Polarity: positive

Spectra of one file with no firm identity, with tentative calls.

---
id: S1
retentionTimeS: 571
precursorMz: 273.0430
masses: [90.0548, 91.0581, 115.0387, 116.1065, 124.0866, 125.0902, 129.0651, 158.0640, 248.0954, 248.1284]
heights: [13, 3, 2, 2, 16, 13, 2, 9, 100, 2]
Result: Unassigned.

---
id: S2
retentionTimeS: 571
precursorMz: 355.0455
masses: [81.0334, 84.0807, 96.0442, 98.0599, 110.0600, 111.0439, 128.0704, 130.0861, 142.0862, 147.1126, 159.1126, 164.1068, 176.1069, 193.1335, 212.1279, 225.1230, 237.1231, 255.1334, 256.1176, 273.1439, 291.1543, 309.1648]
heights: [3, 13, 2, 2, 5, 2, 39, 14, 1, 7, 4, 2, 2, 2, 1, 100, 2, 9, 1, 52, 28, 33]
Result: Fragments with one fitting formula: 147.1126 C6H15N2O2+, 84.0807 C5H10N+.

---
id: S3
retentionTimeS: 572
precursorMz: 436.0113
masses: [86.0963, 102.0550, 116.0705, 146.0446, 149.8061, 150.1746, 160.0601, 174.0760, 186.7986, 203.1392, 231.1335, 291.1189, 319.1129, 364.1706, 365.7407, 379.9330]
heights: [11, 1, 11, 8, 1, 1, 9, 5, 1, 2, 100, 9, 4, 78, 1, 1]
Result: Fragments with one fitting formula: 116.0705 C5H10NO2+, 86.0963 C5H12N+.

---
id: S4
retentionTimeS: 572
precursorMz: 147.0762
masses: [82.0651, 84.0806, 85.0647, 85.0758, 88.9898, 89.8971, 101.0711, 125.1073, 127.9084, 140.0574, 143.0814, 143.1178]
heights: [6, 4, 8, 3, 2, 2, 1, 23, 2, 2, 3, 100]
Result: Best ion formula, uncertain: C5H11N2O3+. Much of the strong signal is not assigned to this ion.

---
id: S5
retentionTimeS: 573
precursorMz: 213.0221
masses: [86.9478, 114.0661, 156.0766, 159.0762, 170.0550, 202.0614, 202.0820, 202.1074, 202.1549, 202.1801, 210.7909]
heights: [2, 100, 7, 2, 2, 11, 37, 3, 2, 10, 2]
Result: No annotation.

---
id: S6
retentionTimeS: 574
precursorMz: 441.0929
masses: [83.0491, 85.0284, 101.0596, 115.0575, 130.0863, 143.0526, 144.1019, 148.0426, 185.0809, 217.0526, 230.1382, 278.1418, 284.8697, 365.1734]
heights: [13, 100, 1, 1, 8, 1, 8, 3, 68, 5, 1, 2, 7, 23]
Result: Fragments with one fitting formula: 130.0863 C6H12NO2+, 85.0284 C4H5O2+. Ranked ion formulas (unconfirmed): C22H21N2O4S2+ 0.30.

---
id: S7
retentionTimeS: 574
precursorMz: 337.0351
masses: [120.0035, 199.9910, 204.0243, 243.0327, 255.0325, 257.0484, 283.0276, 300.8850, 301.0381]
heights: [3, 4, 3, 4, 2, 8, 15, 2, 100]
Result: Ranked ion formulas (unconfirmed): C13H14NaO7S+ 0.24.

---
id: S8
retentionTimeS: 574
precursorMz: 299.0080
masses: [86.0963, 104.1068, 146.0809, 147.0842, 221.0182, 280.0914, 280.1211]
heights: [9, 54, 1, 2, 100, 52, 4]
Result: Fragments with one fitting formula: 86.0963 C5H12N+.
